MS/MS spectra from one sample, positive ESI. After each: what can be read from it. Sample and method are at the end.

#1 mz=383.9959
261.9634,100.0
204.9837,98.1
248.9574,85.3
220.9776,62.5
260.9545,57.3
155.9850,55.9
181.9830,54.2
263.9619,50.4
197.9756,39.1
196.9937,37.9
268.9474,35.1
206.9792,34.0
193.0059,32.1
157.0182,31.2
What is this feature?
[M+H]+ of C11H14ClN3O4S3, probably Althiazide, C=CCSCC1Nc2cc(Cl)c(S(N)(=O)=O)cc2S(=O)(=O)N1. (p = 0.79). tR 250 s.
Assigned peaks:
- 157.0182 C3H10ClN2OS+
- 260.9545 C8H6ClN2O2S2+
- 261.9634 C8H8NO3S3+
Possible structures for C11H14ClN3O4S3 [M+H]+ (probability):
- Althiazide, C=CCSCC1Nc2cc(Cl)c(S(N)(=O)=O)cc2S(=O)(=O)N1, p=79%
- other, p=21%

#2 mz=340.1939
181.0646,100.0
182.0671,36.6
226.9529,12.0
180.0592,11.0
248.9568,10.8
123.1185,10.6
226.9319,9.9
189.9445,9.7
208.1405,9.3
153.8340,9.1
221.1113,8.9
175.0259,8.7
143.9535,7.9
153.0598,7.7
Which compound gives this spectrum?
Best ion formula, uncertain: C21H26NO3+. Class: Benzene and substituted derivatives. This scan alone may not settle the call. (p = 0.69). tR 242 s.
Assigned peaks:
- 181.0646 C13H9O+

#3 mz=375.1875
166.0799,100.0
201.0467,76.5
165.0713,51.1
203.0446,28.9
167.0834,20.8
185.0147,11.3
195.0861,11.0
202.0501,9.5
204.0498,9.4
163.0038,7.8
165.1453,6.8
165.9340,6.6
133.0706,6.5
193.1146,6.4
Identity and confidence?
Best ion formula, uncertain: C21H28ClN2O2+. This scan alone may not settle the call. tR 252 s.

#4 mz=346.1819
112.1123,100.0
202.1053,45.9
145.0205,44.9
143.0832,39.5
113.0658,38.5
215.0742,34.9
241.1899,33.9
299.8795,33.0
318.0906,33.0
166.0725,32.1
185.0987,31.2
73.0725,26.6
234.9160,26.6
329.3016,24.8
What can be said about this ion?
Best ion formula, uncertain: C21H25NNaO2+. Another ion of the same compound would help confirm this. Some main peaks are unassigned, so the spectrum may be mixed. tR 247 s.

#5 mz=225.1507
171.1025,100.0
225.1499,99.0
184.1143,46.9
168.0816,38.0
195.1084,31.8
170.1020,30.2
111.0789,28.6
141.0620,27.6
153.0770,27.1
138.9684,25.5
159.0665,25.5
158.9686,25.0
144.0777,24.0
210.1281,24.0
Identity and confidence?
Best ion formula, uncertain: C13H21O3+. This scan alone may not settle the call. Some main peaks are unassigned, so the spectrum may be mixed. tR 279 s.

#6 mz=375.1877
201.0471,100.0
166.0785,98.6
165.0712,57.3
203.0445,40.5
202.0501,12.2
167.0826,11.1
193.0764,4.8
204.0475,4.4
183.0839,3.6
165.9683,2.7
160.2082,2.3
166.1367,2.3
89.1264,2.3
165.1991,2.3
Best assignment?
[M+H]+ of C21H27ClN2O2; best candidate, uncertain: Hydroxyzine, OCCOCCN1CCN(C(c2ccccc2)c2ccc(Cl)cc2)CC1. This scan alone may not settle the call. (p = 0.64). tR 250 s.
Assigned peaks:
- 165.0712 C13H9+
- 201.0471 C13H10Cl+
Possible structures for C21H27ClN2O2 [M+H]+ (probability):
- Hydroxyzine, OCCOCCN1CCN(C(c2ccccc2)c2ccc(Cl)cc2)CC1, p=64%
- other, p=36%

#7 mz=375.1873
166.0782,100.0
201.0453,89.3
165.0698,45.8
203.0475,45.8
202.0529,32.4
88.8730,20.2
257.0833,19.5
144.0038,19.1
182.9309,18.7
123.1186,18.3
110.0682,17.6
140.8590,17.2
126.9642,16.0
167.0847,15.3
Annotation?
[M+H]+ of C21H27ClN2O2; best candidate, uncertain: Hydroxyzine, OCCOCCN1CCN(C(c2ccccc2)c2ccc(Cl)cc2)CC1. Class: Benzene and substituted derivatives. (p = 0.64). tR 246 s.
Assigned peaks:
- 165.0698 C13H9+
- 257.0833 C15H14ClN2+
Possible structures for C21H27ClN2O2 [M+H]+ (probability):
- Hydroxyzine, OCCOCCN1CCN(C(c2ccccc2)c2ccc(Cl)cc2)CC1, p=64%
- other, p=36%

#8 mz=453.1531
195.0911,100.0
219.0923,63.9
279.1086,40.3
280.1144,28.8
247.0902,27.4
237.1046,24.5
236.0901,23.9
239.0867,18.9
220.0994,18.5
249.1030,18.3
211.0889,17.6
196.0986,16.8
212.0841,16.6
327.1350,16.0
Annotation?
Best ion formula, uncertain: C24H25N2O5S+. This scan alone may not settle the call. (p = 0.73). tR 288 s.
Assigned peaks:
- 195.0911 C13H11N2+
- 211.0889 C10H15N2OS+
- 236.0901 C12H14NO4+
- 237.1046 C12H17N2OS+
- 247.0902 C13H15N2OS+
Possible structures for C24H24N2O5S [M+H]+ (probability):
- CCCC(=O)N(c1ccccc1C=Cc1cc[n+]([O-])cc1)S(=O)(=O)c1ccc(OC)cc1, p=30%
- other, p=70%

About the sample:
MS platform: maXis
Study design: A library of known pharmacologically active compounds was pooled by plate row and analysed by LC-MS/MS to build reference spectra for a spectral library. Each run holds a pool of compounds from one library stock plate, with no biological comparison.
Sample: extract: methanol; dose: 10 µM; run type: standard
Title: NIH Pharmacologically Active Library
